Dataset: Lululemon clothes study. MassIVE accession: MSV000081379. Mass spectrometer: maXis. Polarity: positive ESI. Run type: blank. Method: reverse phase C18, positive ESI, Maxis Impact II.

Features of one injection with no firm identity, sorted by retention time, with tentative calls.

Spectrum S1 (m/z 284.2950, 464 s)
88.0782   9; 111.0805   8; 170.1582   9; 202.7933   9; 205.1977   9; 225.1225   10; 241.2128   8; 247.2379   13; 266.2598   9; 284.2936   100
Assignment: Tentative composition C18H38NO+.

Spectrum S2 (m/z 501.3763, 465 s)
125.0964   41 C8H13O+; 217.1242   23 C14H17O2+; 227.1266   100 C12H19O4+; 228.1336   19; 243.1311   26; 245.1390   50 C12H21O5+; 313.2729   37 C19H37O3+; 314.2662   30; 481.3846   21; 483.3610   36
Assignment: Tentative composition C28H53O7+.

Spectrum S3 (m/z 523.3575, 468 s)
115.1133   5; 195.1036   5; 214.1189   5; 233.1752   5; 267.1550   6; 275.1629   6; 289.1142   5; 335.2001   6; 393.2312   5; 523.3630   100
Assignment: The ion is C28H52NaO7+. This ion alone may not settle the call.

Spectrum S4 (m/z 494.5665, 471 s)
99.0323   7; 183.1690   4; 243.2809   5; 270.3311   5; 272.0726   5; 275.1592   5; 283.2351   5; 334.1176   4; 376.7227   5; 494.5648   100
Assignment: Tentative composition C34H72N+. A better scan would help confirm this.

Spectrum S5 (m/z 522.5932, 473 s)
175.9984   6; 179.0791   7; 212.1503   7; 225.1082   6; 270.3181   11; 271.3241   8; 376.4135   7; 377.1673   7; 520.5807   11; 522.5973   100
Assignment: Tentative composition C36H76N+. A better scan would help confirm this.

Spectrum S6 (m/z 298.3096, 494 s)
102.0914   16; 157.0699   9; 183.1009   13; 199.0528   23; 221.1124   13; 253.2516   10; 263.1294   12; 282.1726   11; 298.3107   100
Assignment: Tentative composition C19H40NO+.

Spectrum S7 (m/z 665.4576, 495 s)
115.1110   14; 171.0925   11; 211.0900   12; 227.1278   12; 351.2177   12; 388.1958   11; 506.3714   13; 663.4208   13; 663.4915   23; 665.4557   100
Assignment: The ion is C36H66NaO9+. This ion alone may not settle the call.

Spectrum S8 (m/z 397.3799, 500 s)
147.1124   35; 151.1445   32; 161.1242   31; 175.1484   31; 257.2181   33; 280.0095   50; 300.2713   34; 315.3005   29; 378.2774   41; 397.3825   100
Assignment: Unknown.

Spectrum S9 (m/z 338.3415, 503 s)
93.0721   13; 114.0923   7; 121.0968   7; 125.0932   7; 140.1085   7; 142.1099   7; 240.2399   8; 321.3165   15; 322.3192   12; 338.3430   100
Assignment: Tentative composition C22H44NO+.

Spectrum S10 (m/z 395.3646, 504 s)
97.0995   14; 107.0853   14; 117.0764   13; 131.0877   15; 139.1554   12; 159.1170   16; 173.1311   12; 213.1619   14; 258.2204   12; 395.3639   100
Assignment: Tentative composition C29H47+. A better scan would help confirm this.

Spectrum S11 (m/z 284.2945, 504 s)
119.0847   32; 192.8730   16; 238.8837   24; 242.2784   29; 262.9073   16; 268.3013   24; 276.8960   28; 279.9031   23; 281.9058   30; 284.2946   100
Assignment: The ion is C18H38NO+.

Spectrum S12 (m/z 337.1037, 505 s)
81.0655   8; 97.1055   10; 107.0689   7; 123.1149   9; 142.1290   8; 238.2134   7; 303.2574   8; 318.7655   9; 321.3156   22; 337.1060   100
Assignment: Tentative composition C18H18NaO5+. The call may need more than this one scan.

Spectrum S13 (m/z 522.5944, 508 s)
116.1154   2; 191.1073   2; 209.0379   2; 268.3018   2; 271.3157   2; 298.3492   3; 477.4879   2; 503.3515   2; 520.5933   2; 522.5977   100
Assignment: Tentative composition C36H76N+. A better scan would help confirm this.

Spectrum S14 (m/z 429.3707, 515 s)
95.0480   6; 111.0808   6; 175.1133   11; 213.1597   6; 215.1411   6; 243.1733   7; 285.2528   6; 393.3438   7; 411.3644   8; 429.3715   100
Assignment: Tentative composition C29H49O2+.

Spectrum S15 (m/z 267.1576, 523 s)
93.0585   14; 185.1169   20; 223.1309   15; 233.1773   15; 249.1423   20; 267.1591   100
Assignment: The ion is C13H24NaO4+. A better scan would help confirm this.

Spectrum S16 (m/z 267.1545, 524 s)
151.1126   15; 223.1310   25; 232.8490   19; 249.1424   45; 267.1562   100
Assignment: The ion is C13H24NaO4+. A better scan would help confirm this.

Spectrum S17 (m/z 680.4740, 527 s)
327.0765   62 C18H16O4P+; 337.1065   56; 365.1394   53; 383.1390   79 C22H24O4P+; 439.1952   84; 495.2671   87 C30H40O4P+; 551.3235   76 C34H48O4P+; 607.3907   57 C38H56O4P+; 663.4531   100 C42H64O4P+; 664.4513   89 C41H63NO4P+
Assignment: Tentative composition C42H67NO4P+. This ion alone may not settle the call. (p = 0.73)

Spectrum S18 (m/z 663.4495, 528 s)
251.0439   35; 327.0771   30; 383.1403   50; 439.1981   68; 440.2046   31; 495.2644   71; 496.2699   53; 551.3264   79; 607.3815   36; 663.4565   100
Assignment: Likely formula C42H63O4P ([M+H]+, ion C42H64O4P+).

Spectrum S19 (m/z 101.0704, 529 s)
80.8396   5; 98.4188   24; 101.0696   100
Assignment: Tentative composition C4H9N2O+. Possibly formed in the source.

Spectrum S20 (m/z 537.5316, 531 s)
175.1116   10 C12H15O+; 195.1614   10; 211.1302   9; 281.2937   22 C18H37N2+; 282.2798   100 C18H36NO+; 283.2813   12; 299.3038   21 C18H39N2O+; 300.3129   13; 399.7492   9; 537.5321   64 C34H69N2O2+ (precursor)
Assignment: Tentatively N-[2-(hexadecanoylamino)ethyl]hexadecanamide, CCCCCCCCCCCCCCCC(=O)NCCNC(=O)CCCCCCCCCCCCCCC or a related isomer (C34H68N2O2, [M+H]+). Class: Fatty Acyls. A better scan would help confirm this. (p = 0.59).
Possible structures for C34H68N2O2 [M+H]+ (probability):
N-[2-(hexadecanoylamino)ethyl]hexadecanamide, CCCCCCCCCCCCCCCC(=O)NCCNC(=O)CCCCCCCCCCCCCCC 0.59
other 0.41

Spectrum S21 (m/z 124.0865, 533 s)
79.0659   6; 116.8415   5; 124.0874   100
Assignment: The ion is C6H10N3+. A better scan would help confirm this.

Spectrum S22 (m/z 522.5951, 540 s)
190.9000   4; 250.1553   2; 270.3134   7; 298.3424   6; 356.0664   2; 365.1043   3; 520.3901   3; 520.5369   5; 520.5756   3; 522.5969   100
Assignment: Tentative composition C36H76N+.

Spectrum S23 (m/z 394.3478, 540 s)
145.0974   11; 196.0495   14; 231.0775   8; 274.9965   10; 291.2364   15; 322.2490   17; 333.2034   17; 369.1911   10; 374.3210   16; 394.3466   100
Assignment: Tentative composition C28H44N+. A better scan would help confirm this.

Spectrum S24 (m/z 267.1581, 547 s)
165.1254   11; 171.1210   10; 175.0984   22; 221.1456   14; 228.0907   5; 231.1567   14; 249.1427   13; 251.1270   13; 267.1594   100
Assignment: Tentative composition C15H23O4+. A better scan would help confirm this.

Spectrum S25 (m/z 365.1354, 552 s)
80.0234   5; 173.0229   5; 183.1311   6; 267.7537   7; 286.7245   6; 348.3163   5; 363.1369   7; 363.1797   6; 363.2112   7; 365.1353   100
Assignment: Tentative composition C20H22NaO5+. This ion alone may not settle the call.

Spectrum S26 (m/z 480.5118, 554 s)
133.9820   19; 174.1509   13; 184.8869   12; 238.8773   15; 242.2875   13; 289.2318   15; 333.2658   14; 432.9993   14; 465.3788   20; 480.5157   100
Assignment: Tentative composition C32H66NO+. A better scan would help confirm this. Some main peaks are unassigned, so the spectrum may be mixed.

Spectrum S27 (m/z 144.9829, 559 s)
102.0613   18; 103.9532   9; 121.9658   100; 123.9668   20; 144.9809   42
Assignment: The ion is C5H2N2NaS+. Some main peaks are unassigned, so the spectrum may be mixed.

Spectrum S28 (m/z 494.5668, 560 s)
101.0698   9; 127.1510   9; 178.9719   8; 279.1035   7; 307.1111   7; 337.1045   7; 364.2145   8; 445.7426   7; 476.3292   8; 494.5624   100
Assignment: Tentative composition C34H72N+. A better scan would help confirm this.

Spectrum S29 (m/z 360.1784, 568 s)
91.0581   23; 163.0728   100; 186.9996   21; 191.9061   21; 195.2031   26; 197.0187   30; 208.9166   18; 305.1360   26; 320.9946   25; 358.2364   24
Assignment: Tentative composition C20H26NO5+. A better scan would help confirm this. Some main peaks are unassigned, so the spectrum may be mixed.

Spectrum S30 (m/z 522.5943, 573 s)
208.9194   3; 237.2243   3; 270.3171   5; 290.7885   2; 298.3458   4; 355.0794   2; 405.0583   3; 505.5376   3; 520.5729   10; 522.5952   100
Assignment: Tentative composition C36H76N+. A better scan would help confirm this.

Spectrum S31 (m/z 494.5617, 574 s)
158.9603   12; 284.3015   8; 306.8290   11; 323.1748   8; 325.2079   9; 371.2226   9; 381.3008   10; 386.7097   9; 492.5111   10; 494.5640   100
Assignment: Tentative composition C34H72N+. A better scan would help confirm this.

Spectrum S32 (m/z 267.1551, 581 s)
103.0739   15 C5H11O2+; 121.1033   19; 167.0836   15; 200.8556   13; 209.0799   19 C9H14NaO4+; 220.1043   17; 227.8621   13; 228.1538   17; 249.1458   35 C13H22NaO3+; 267.1569   100 C13H24NaO4+ (precursor)
Assignment: Tentative composition C13H24NaO4+. A better scan would help confirm this. (p = 0.74)

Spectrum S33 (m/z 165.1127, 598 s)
84.0619   23; 124.0867   17 C6H10N3+; 125.0803   26 C5H9N4+; 165.1153   100 C8H13N4+ (precursor)
Assignment: The ion is C8H13N4+. A better scan would help confirm this. (p = 0.95)

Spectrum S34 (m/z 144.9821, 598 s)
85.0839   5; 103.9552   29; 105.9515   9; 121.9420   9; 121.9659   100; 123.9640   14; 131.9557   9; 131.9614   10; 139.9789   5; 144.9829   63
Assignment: Reads as inorganic or metal-containing ion. (p = 0.80)
